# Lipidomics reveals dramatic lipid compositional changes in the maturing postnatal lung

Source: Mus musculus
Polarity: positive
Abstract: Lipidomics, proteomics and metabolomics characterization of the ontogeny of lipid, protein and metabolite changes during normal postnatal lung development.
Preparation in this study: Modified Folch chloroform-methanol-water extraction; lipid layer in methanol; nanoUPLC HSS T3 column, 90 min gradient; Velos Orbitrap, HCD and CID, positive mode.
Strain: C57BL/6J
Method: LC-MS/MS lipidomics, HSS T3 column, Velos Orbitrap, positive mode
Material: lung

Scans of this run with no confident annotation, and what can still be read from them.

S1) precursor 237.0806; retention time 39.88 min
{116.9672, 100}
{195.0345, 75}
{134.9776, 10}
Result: Likely calcium adduct ion: CaC8H21O3S+.

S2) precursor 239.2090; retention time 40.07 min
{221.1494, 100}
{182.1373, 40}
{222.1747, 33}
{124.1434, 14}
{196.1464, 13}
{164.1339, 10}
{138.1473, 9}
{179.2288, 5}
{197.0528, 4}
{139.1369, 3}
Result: The ion is C14H27N2O+. This scan alone may not settle the call. Some main peaks are unassigned, so the spectrum may be mixed.

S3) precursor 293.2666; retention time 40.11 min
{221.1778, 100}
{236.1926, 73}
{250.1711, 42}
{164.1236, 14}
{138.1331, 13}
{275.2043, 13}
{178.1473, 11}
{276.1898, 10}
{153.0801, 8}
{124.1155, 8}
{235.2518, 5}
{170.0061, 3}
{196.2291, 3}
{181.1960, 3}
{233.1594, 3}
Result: The ion is C17H33N4+. This scan alone may not settle the call. Some main peaks are unassigned, so the spectrum may be mixed.
